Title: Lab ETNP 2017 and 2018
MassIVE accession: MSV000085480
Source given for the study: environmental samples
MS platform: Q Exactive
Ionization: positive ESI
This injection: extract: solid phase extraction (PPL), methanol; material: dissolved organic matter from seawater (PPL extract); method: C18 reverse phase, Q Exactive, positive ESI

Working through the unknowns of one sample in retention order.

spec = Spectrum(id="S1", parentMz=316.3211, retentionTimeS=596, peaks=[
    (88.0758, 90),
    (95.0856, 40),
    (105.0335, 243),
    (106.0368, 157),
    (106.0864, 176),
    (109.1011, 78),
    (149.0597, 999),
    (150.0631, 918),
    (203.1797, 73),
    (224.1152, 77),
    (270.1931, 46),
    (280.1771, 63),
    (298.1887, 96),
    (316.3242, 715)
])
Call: By mass alone: 109.1011 C8H13+, 106.0864 C4H12NO2+, 88.0758 C4H10NO+.

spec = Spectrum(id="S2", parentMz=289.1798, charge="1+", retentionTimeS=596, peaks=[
    (81.0700, 152, "C6H9+"),
    (85.0648, 168, "C5H9O+"),
    (90.9766, 507),
    (109.1014, 270, "C8H13+ (loss of C10H12O3)"),
    (133.1015, 155, "C10H13+ (loss of C8H12O3)"),
    (135.0806, 191, "C9H11O+ (loss of C9H14O2)"),
    (159.1167, 151, "C12H15+ (loss of C6H10O3)"),
    (185.1320, 160, "C14H17+ (loss of C4H8O3)"),
    (191.1431, 947, "C13H19O+ (loss of C5H6O2)"),
    (220.9344, 156),
    (229.1591, 172, "C16H21O+ (loss of C2H4O2)"),
    (243.1740, 447, "C17H23O+ (loss of CH2O2)"),
    (271.1694, 730, "C18H23O2+ (loss of H2O)"),
    (289.1793, 999, "precursor")
])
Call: Likely formula C18H24O3 ([M+H]+, ion C18H25O3+). Estimated probability 0.79.
Ranked candidates for C18H24O3 [M+H]+: 45% Hynapene B, CC1=C(C=CC=CC(=O)O)C2C(C)CC(C)CC2CC1=O | 20% CC(=O)C=CC=C(C)C=CC1=C(C)C(=O)C(O)CC1(C)C | 7% Hynapene C, CC1CC(C)C2C(=O)C(C)(C=CC=CC(=O)O)C=CC2C1 | 3% CC(C=CC1=C(O)CCCC1C)=CC=CC(C)=CC(=O)O | 25% none of these

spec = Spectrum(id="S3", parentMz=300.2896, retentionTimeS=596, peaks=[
    (83.0856, 215, "C6H11+"),
    (95.0855, 216, "C7H11+"),
    (104.0705, 200, "C4H10NO2+ (loss of C14H28)"),
    (107.0855, 138, "C8H11+ (loss of C10H27NO2)"),
    (109.1012, 460, "C8H13+ (loss of C10H25NO2)"),
    (119.0855, 92, "C9H11+ (loss of C9H27NO2)"),
    (121.1011, 138, "C9H13+ (loss of C9H25NO2)"),
    (123.1167, 211, "C9H15+ (loss of C9H23NO2)"),
    (135.1167, 139, "C10H15+ (loss of C8H23NO2)"),
    (149.1325, 260, "C11H17+ (loss of C7H21NO2)"),
    (189.1637, 116),
    (205.1951, 104, "C15H25+ (loss of C3H13NO2)"),
    (265.2162, 342),
    (300.2900, 999, "precursor")
])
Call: Likely formula C18H37NO2 ([M+H]+, ion C18H38NO2+). Estimated probability 0.74.

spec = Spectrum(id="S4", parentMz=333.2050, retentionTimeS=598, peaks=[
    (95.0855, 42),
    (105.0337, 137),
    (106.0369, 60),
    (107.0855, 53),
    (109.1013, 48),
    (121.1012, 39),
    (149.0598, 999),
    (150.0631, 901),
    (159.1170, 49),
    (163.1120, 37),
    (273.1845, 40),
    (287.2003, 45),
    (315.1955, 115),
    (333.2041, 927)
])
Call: Mass differences fit H2O to 315.1955. By mass alone: 107.0855 C8H11+.

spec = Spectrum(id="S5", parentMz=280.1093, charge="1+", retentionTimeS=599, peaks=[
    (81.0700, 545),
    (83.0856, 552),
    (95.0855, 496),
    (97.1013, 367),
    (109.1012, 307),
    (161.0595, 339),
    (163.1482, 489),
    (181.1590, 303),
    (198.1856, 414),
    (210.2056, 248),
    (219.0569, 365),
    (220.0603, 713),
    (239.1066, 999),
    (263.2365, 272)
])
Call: By mass alone: 163.1482 C12H19+, 109.1012 C8H13+, 97.1013 C7H13+, 95.0855 C7H11+, 83.0856 C6H11+, 81.0700 C6H9+.

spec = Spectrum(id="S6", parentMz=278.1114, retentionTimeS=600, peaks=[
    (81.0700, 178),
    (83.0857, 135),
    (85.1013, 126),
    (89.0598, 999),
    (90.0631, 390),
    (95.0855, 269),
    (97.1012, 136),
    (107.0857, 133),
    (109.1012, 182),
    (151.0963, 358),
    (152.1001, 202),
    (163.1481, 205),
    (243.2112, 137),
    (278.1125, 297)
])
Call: Tentative composition C12H25BrNO+. This scan alone may not settle the call.

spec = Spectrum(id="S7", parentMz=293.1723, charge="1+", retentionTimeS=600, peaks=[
    (95.0855, 19, "C7H11+ (loss of C8H15NaO4)"),
    (101.0598, 62, "C5H9O2+ (loss of C10H17NaO2)"),
    (109.1011, 23, "C8H13+ (loss of C7H13NaO4)"),
    (119.0855, 36, "C9H11+ (loss of C6H15NaO4)"),
    (123.0806, 21, "C8H11O+ (loss of C7H15NaO3)"),
    (133.1011, 19, "C10H13+ (loss of C5H13NaO4)"),
    (135.1167, 43, "C10H15+ (loss of C5H11NaO4)"),
    (175.1482, 91, "C13H19+ (loss of C2H7NaO4)"),
    (191.1431, 51, "C13H19O+ (loss of C2H7NaO3)"),
    (193.1586, 48, "C13H21O+ (loss of C2H5NaO3)"),
    (223.2168, 62),
    (257.1904, 18),
    (275.2006, 98),
    (293.1733, 999, "precursor")
])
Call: Likely formula C15H26O4 ([M+Na]+, ion C15H26NaO4+). Estimated probability 0.86.

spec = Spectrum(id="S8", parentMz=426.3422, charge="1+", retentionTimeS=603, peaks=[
    (85.1013, 191, "C6H13+"),
    (87.0440, 29),
    (89.0598, 999, "C4H9O2+"),
    (107.0703, 39),
    (117.0910, 36),
    (127.1481, 40, "C9H19+"),
    (133.0859, 514, "C6H13O3+"),
    (171.1743, 38),
    (177.1122, 161, "C8H17O4+"),
    (195.1227, 30),
    (215.2007, 91, "C13H27O2+"),
    (259.2265, 37),
    (283.1753, 150, "C12H27O7+ (loss of C9H21N)"),
    (409.3163, 209, "C21H45O7+ (loss of NH3)")
])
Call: Tentatively CCCCCCCCCOCCOCCOCCOCCOCCOCCO (C21H44O7, [M+NH4]+). Class: Organooxygen compounds. Estimated probability 0.66.
Ranked candidates for C21H44O7 [M+NH4]+: 66% CCCCCCCCCOCCOCCOCCOCCOCCOCCO | 34% none of these

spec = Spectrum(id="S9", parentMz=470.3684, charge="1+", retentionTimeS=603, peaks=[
    (85.1012, 205, "C6H13+"),
    (87.0443, 36),
    (89.0598, 999, "C4H9O2+"),
    (95.0853, 35),
    (117.0911, 44, "C6H13O2+"),
    (133.0860, 538, "C6H13O3+"),
    (177.1119, 178, "C8H17O4+"),
    (215.2015, 109, "C13H27O2+"),
    (239.1470, 36),
    (259.2273, 74),
    (327.2015, 126, "C14H31O8+ (loss of C9H21N)"),
    (429.2195, 32),
    (453.3425, 148, "C23H49O8+ (loss of NH3)"),
    (470.3640, 48, "precursor")
])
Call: Tentatively CCCCCCCCCOCCOCCOCCOCCOCCOCCOCCO (C23H48O8, [M+NH4]+). Class: Organooxygen compounds. Estimated probability 0.61.
Ranked candidates for C23H48O8 [M+NH4]+: 61% CCCCCCCCCOCCOCCOCCOCCOCCOCCOCCO | 39% none of these

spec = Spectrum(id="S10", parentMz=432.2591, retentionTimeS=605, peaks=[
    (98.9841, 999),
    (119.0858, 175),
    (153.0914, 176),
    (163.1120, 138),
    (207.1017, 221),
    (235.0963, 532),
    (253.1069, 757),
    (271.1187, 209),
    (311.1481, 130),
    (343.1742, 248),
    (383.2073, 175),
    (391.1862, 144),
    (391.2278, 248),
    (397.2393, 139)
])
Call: Tentative composition C21H38NO8+. Much of the strong signal is not assigned to this ion.

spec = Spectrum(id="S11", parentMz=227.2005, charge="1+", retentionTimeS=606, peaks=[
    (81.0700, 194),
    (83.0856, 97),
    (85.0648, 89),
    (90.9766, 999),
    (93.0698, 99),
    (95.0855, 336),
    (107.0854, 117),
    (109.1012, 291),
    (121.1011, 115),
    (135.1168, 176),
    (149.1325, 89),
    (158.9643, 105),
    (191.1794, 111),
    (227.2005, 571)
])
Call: Likely formula C14H26O2 ([M+H]+, ion C14H27O2+).

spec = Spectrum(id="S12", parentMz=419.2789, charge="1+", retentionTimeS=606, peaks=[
    (85.0648, 156, "C5H9O+"),
    (95.0852, 135, "C7H11+"),
    (107.0856, 101, "C8H11+"),
    (109.1012, 118, "C8H13+"),
    (123.0802, 160, "C8H11O+"),
    (143.0842, 100),
    (145.1004, 90, "C11H13+"),
    (181.1224, 186, "C11H17O2+"),
    (189.1276, 133, "C13H17O+"),
    (209.1166, 340, "C12H17O3+"),
    (256.1714, 90),
    (378.1826, 243),
    (401.2295, 267),
    (419.2792, 999, "precursor")
])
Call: Tentative composition C25H39O5+. Estimated probability 0.86.

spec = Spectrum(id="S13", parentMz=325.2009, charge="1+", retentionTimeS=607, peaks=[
    (111.0425, 46),
    (115.0375, 28),
    (153.0546, 79, "C8H9O3+ (loss of C10H20O2)"),
    (181.0494, 52, "C9H9O4+ (loss of C9H20O)"),
    (181.1220, 25),
    (191.1065, 56, "C12H15O2+ (loss of C6H14O3)"),
    (209.1172, 999, "C12H17O3+ (loss of C6H12O2)"),
    (219.1014, 27),
    (237.1121, 893, "C13H17O4+ (loss of C5H12O)"),
    (251.1265, 24),
    (269.1383, 206, "C14H21O5+ (loss of C4H8)"),
    (293.1746, 84, "C17H25O4+ (loss of CH4O)"),
    (325.2043, 51, "precursor")
])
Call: Likely formula C18H28O5 ([M+H]+, ion C18H29O5+). Estimated probability 0.84.

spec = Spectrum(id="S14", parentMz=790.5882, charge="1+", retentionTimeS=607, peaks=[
    (81.0700, 20),
    (87.0442, 47, "C4H7O2+"),
    (97.0648, 30),
    (99.0805, 83, "C6H11O+"),
    (101.0962, 64, "C6H13O+"),
    (115.0754, 215, "C6H11O2+"),
    (117.0910, 999, "C6H13O2+"),
    (157.1228, 46, "C9H17O2+"),
    (159.1380, 27),
    (175.1330, 427, "C9H19O3+"),
    (233.1749, 127, "C12H25O4+"),
    (291.2177, 37),
    (447.3481, 25)
])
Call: Likely CC(O)COC(C)COC(C)COC(C)COC(C)COC(C)COC(C)COC(C)COC(C)COC(C)COC(C)COC(C)COC(C)CO (C39H80O14, [M+NH4]+). Class: Organooxygen compounds. Estimated probability 0.76.
Ranked candidates for C39H80O14 [M+NH4]+: 76% CC(O)COC(C)COC(C)COC(C)COC(C)COC(C)COC(C)COC(C)COC(C)COC(C)COC(C)COC(C)COC(C)CO | 24% none of these

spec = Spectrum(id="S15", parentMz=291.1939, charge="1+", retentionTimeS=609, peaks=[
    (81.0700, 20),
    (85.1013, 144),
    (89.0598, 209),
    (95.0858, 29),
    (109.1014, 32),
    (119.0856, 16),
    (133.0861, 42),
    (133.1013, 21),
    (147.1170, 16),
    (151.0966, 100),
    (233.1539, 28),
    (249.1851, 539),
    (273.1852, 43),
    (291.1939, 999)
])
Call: By mass alone: 133.0861 C6H13O3+, 109.1014 C8H13+, 95.0858 C7H11+, 89.0598 C4H9O2+, 85.1013 C6H13+.

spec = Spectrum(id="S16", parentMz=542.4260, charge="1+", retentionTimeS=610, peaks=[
    (85.9552, 29),
    (87.0442, 25),
    (99.0804, 56, "C6H11O+"),
    (101.0963, 102, "C6H13O+"),
    (102.0709, 25),
    (103.0388, 25),
    (115.0750, 122, "C6H11O2+"),
    (117.0910, 999, "C6H13O2+"),
    (123.0810, 28),
    (159.1383, 86, "C9H19O2+"),
    (175.1328, 389, "C9H19O3+"),
    (233.1749, 105, "C12H25O4+"),
    (291.2146, 33),
    (447.3458, 32)
])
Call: Likely formula C27H56O9 ([M+NH4]+, ion C27H60NO9+). Class: Organooxygen compounds. Estimated probability 0.85.
Ranked candidates for C27H56O9 [M+NH4]+: 18% CCCOC(C)COC(C)COC(C)COC(C)COC(C)COC(C)COC(C)COC(C)CO | 15% CC(O)COC(C)COC(C)COC(C)COC(C)COC(C)COC(C)COC(C)COC(C)C (in silico) | 67% none of these

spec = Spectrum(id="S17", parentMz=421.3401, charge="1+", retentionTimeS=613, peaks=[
    (80.9481, 52),
    (90.9767, 46),
    (95.0853, 21, "C7H11+"),
    (109.1012, 31, "C8H13+"),
    (119.0858, 16),
    (123.0814, 16),
    (126.0526, 420, "C4H9NNaO2+"),
    (133.1010, 23, "C10H13+"),
    (158.9641, 39),
    (216.9223, 30),
    (296.2953, 174, "C19H38NO+ (loss of C4H8NNaO2)"),
    (318.2769, 366, "C19H37NNaO+ (loss of C4H9NO2)"),
    (363.3347, 493, "C21H44N2NaO+ (loss of C2H2O2)"),
    (421.3389, 999, "precursor")
])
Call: [M+Na]+ of C23H46N2O3; probably pendecamaine, CCCCCCCCCCCCCCCC(=O)NCCC[N+](C)(C)CC(=O)[O-] or a near isomer. Estimated probability 0.77.
Ranked candidates for C23H46N2O3 [M+Na]+: 77% pendecamaine, CCCCCCCCCCCCCCCC(=O)NCCC[N+](C)(C)CC(=O)[O-] | 23% none of these

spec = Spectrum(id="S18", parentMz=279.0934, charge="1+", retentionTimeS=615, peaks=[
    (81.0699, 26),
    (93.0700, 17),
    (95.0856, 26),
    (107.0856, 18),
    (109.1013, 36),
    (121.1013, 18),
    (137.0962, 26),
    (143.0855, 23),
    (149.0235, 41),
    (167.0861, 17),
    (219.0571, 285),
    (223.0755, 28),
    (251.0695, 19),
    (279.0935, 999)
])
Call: Composition C18H16OP+; not identified further. This scan alone may not settle the call.

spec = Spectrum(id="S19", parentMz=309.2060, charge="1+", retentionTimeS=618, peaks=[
    (85.0285, 999, "C4H5O2+"),
    (87.0441, 155, "C4H7O2+"),
    (115.0390, 998, "C5H7O3+ (loss of C13H22O)"),
    (133.1012, 88, "C10H13+ (loss of C8H16O4)"),
    (137.0598, 49, "C8H9O2+ (loss of C10H20O2)"),
    (161.0961, 124, "C11H13O+ (loss of C7H16O3)"),
    (165.0547, 117, "C9H9O3+ (loss of C9H20O)"),
    (175.1117, 372, "C12H15O+ (loss of C6H14O3)"),
    (179.1067, 45, "C11H15O2+ (loss of C7H14O2)"),
    (193.1223, 181, "C12H17O2+ (loss of C6H12O2)"),
    (203.1066, 127),
    (221.1173, 990, "C13H17O3+ (loss of C5H12O)"),
    (253.1435, 177, "C14H21O4+ (loss of C4H8)"),
    (309.2065, 111, "precursor")
])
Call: Likely formula C18H28O4 ([M+H]+, ion C18H29O4+). Estimated probability 0.84.

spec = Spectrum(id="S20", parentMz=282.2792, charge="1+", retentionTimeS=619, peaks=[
    (81.0700, 229, "C6H9+"),
    (83.0857, 437, "C6H11+ (loss of C12H25NO)"),
    (95.0855, 261, "C7H11+ (loss of C11H25NO)"),
    (97.1012, 403, "C7H13+ (loss of C11H23NO)"),
    (109.1013, 194, "C8H13+ (loss of C10H23NO)"),
    (111.0806, 173, "C7H11O+ (loss of C11H25N)"),
    (111.1169, 236, "C8H15+ (loss of C10H21NO)"),
    (114.0917, 174, "C6H12NO+ (loss of C12H24)"),
    (121.1013, 222, "C9H13+ (loss of C9H23NO)"),
    (135.1169, 264, "C10H15+ (loss of C8H21NO)"),
    (149.1323, 191, "C11H17+ (loss of C7H19NO)"),
    (247.2415, 294, "C18H31+ (loss of H2O + NH3)"),
    (265.2522, 265, "C18H33O+ (loss of NH3)"),
    (282.2780, 999, "precursor")
])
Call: Tentatively the lipid FA 18:1 amide (C18H35NO, [M+H]+). Estimated probability 0.52.

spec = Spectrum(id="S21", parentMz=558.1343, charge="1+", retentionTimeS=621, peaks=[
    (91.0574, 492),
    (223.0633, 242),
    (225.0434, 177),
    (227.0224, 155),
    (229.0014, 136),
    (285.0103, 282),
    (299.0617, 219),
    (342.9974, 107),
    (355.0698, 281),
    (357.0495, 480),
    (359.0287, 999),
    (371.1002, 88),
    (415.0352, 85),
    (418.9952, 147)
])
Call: Likely siloxane background ion. Estimated probability 0.95.

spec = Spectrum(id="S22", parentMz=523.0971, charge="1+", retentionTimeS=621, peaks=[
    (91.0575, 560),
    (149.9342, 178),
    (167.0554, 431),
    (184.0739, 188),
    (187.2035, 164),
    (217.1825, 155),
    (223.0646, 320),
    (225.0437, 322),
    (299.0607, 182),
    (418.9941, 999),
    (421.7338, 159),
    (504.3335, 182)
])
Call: Likely siloxane background ion. This scan alone may not settle the call. Estimated probability 0.93.

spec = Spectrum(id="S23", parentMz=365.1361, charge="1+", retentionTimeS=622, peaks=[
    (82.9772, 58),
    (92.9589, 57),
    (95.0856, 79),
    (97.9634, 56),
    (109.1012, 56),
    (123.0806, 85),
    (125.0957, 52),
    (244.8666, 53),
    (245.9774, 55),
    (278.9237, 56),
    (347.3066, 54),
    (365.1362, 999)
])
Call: Tentative composition C20H22NaO5+. This scan alone may not settle the call.

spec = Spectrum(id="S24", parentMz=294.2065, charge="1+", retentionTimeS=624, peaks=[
    (87.0442, 43, "C4H7O2+"),
    (115.1118, 40, "C7H15O+ (loss of C10H13NO2)"),
    (154.1228, 42, "C9H16NO+ (loss of C8H12O2)"),
    (161.0961, 324, "C11H13O+ (loss of C6H15NO2)"),
    (165.0548, 152, "C9H9O3+ (loss of C8H19N)"),
    (173.1540, 37),
    (175.1117, 99, "C12H15O+ (loss of C5H13NO2)"),
    (179.1067, 87, "C11H15O2+ (loss of C6H13NO)"),
    (184.8890, 45),
    (203.1066, 445),
    (220.1699, 125, "C14H22NO+ (loss of C3H6O2)"),
    (221.1173, 999, "C13H17O3+ (loss of C4H11N)"),
    (238.1803, 729, "C14H24NO2+ (loss of C3H4O)"),
    (277.1803, 24)
])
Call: Composition C17H28NO3+; not identified further. This scan alone may not settle the call. Estimated probability 0.97.

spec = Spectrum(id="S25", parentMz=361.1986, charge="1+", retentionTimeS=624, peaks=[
    (81.0699, 16, "C6H9+"),
    (84.9978, 11),
    (95.0852, 21, "C7H11+"),
    (107.0855, 15, "C8H11+"),
    (109.1007, 12, "C8H13+"),
    (163.0753, 19, "C10H11O2+ (loss of C9H19NaO3)"),
    (175.2209, 13),
    (180.1414, 12),
    (331.6718, 15),
    (361.1978, 999, "precursor")
])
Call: Tentative composition C19H30NaO5+. This scan alone may not settle the call. Estimated probability 0.72.

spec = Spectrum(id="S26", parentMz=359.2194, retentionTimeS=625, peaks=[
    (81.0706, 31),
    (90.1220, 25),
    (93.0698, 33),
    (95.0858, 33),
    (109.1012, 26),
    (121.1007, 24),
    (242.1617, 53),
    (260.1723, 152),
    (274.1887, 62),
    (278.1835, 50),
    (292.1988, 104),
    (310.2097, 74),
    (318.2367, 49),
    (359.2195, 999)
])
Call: By mass alone: 109.1012 C8H13+, 95.0858 C7H11+, 93.0698 C7H9+.

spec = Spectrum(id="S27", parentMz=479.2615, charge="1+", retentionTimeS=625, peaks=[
    (81.0698, 16, "C6H9+"),
    (90.9769, 19),
    (190.9964, 13),
    (216.9229, 16),
    (311.2983, 11),
    (325.8644, 13),
    (335.1462, 121, "C16H24NaO6+ (loss of C8H16O2)"),
    (406.9536, 13),
    (407.2044, 238, "C20H32NaO7+ (loss of C4H8O)"),
    (479.2617, 999, "precursor")
])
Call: Tentative composition C24H40NaO8+. Estimated probability 0.86.

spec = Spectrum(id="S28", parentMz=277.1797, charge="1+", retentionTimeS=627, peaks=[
    (179.1066, 116, "C11H15O2+ (loss of C6H10O)"),
    (219.1377, 20),
    (235.1693, 999, "C15H23O2+ (loss of C2H2O)"),
    (277.1800, 915, "precursor")
])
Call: Likely formula C17H24O3 ([M+H]+, ion C17H25O3+). Estimated probability 0.74.
Ranked candidates for C17H24O3 [M+H]+: 9% (3,6-ditert-butyl-2-formylphenyl) acetate, CC(=O)Oc1c(C(C)(C)C)ccc(C(C)(C)C)c1C=O | 4% (2,6-ditert-butyl-4-formylphenyl) acetate, CC(=O)Oc1c(C(C)(C)C)cc(C=O)cc1C(C)(C)C | 3% CC(=O)OC=C1C=C(C(C)(C)C)C(=O)C(C(C)(C)C)=C1 | 84% none of these

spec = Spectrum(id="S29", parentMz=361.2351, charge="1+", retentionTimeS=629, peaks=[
    (95.0485, 32),
    (95.0855, 35),
    (102.1245, 45),
    (103.1278, 35),
    (105.0335, 587, "C7H5O+"),
    (106.0368, 275),
    (163.0754, 978, "C10H11O2+ (loss of C10H23NaO2)"),
    (164.0788, 999),
    (219.1739, 138, "C15H23O+ (loss of C5H11NaO3)"),
    (260.8374, 34),
    (301.8696, 28),
    (320.2244, 39),
    (361.2335, 718, "precursor")
])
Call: Tentative composition C20H34NaO4+. Estimated probability 0.73.
